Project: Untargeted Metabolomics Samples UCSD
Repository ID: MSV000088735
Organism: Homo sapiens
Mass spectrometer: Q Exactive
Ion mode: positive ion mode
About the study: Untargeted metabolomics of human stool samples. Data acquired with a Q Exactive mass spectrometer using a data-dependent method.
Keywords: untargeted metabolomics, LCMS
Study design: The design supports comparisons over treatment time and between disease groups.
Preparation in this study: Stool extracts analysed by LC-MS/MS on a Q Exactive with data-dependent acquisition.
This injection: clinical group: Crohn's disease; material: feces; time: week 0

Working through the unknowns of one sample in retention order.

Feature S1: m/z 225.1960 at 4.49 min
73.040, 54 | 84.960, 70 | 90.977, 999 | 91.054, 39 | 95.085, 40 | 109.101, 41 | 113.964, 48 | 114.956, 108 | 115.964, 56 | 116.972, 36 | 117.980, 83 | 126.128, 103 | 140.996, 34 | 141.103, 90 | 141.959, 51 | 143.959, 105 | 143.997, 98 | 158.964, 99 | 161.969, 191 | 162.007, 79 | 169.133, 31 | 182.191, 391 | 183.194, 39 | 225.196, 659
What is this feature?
Precursor loses HNCO to 182.191. Ion formula probably C13H25N2O+. This spectrum alone may not be enough to confirm it. Much of the strong signal is not assigned to this ion.

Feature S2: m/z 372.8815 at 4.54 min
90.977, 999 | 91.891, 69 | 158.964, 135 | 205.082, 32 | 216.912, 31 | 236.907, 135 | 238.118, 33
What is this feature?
Likely inorganic or metal-containing ion.

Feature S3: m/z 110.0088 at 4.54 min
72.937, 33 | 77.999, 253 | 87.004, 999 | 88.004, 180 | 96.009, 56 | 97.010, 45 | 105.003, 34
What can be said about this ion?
Probably not a sample metabolite as such: magnesium adduct ion, MgC3H4NO2+.

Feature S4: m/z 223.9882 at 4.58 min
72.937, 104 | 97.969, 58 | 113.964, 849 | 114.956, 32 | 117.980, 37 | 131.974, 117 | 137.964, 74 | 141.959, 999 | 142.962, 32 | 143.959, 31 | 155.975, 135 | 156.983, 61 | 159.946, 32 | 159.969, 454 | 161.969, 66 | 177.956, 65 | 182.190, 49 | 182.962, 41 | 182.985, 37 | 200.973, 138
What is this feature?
Likely inorganic or metal-containing ion.

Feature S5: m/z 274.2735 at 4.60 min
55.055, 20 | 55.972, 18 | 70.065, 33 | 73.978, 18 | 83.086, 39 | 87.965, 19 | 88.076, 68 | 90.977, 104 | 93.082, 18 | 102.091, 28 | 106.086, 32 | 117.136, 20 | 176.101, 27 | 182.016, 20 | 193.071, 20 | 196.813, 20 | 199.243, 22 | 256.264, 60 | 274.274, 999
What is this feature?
Precursor loses H2O to 256.264. Peaks explained: 256.264 C16H34NO+, 88.076 C4H10NO+. Composition C16H36NO2+; not identified further.

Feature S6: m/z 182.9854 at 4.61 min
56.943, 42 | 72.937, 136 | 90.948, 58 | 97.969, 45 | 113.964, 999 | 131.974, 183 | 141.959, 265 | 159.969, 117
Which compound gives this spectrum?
Likely inorganic or metal-containing ion.

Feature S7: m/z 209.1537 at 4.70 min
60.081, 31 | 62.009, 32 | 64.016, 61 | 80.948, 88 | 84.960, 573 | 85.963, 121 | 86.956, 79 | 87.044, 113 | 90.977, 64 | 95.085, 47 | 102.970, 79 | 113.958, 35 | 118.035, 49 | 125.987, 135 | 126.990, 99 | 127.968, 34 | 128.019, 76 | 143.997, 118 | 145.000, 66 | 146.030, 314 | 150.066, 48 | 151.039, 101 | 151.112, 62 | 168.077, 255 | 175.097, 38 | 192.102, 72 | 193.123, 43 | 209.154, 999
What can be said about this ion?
Ion formula probably C13H21O2+. This spectrum alone may not be enough to confirm it. Much of the strong signal is not assigned to this ion.

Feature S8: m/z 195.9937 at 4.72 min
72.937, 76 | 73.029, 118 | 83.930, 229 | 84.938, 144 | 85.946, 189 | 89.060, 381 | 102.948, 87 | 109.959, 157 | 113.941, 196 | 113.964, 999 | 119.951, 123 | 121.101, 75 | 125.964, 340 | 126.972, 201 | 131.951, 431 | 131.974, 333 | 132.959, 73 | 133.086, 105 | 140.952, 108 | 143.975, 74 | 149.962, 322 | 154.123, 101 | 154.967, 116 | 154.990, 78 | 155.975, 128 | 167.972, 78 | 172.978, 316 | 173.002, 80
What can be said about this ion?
Likely inorganic or metal-containing ion.

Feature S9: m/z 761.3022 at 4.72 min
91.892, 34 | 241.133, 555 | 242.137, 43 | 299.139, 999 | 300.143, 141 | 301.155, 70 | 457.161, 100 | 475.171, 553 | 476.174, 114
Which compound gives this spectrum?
Main product ions: 475.171 C23H27N2O9+, 457.161 C23H25N2O8+, 301.155 C17H21N2O3+, 299.139 C17H19N2O3+, 241.133 C15H17N2O+. C39H45N4O12+; most likely C39H44N4O12 as [M+H]+. No structure assigned.
Possible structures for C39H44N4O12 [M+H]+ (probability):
Bilirubin glucuronide, C=CC1=C(C)C(=Cc2[nH]c(Cc3[nH]c(C=C4NC(=O)C(C)=C4C=C)c(C)c3CCC(=O)O)c(CCC(=O)OC3OC(C(=O)O)C(O)C(O)C3O)c2C)NC1=O 0.25
mono(glucosyluronic acid)bilirubin, C=CC1=C(C)C(=Cc2[nH]c(Cc3[nH]c(C=C4NC(=O)C(C)=C4C=C)c(C)c3CCC(=O)OC3OC(C(=O)O)C(O)C(O)C3O)c(CCC(=O)O)c2C)NC1=O 0.21
C=CC1=C(C)C(=Cc2[nH]c(Cc3[nH]c(C=C4NC(=O)C(C)=C4C=C)c(C)c3CCC(=O)O)c(CCC(=O)OC3C(O)OC(C(=O)O)C(O)C3O)c2C)NC1=O 0.06
none of these 0.48

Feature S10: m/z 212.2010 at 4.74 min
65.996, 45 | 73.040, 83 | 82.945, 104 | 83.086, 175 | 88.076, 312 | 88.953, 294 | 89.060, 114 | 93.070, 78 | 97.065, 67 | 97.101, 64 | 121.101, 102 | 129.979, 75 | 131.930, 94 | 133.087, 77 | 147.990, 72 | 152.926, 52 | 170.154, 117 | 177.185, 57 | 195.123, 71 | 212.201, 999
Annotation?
Precursor loses C3H6 to 170.154. Fragment formulas: 170.154 C10H20NO+, 93.070 C7H9+, 88.076 C4H10NO+, 83.086 C6H11+. Tentatively N-Ethyl-4-menthane-3-carboxamide, CCNC(=O)C1CC(C)CCC1C(C)C (C13H25NO, [M+H]+).

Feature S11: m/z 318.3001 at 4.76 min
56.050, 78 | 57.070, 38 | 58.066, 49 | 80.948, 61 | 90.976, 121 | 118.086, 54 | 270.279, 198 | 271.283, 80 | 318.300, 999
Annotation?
[M+H]+ of C18H39NO3; a weak lead is N,N-bis(2-hydroxyethyl)tetradecan-1-amine oxide, CCCCCCCCCCCCCC[N+]([O-])(CCO)CCO or something close to it. Likely class: Organonitrogen compounds.
Possible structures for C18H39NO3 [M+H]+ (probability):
N,N-bis(2-hydroxyethyl)tetradecan-1-amine oxide, CCCCCCCCCCCCCC[N+]([O-])(CCO)CCO 0.66
none of these 0.34

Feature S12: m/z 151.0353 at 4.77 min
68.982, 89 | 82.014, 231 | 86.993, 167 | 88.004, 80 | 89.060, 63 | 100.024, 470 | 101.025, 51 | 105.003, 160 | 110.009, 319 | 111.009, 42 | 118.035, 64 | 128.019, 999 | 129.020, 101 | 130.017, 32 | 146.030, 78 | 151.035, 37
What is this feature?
Probably not a sample metabolite as such: magnesium adduct ion, MgC5H7N2O2+.

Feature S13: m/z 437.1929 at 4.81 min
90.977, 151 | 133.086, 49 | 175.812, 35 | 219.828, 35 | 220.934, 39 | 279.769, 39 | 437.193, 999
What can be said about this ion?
Ion formula probably C24H30NaO6+. A better scan would help confirm this.

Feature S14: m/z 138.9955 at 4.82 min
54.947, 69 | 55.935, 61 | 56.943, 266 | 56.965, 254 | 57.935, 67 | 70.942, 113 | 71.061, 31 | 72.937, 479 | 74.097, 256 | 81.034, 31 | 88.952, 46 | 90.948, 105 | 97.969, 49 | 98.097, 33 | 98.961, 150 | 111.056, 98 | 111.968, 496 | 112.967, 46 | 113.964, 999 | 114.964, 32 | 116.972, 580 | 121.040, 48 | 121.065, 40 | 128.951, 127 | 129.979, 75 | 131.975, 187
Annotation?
Likely inorganic or metal-containing ion.

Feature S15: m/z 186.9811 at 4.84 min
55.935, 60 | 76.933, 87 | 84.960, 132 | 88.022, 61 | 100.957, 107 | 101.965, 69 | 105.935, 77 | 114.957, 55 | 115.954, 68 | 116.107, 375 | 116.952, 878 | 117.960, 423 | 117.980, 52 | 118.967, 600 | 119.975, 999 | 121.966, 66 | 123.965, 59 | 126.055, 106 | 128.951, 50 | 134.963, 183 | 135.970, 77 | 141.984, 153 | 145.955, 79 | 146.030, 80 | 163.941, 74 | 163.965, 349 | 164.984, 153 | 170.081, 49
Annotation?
Likely inorganic or metal-containing ion.
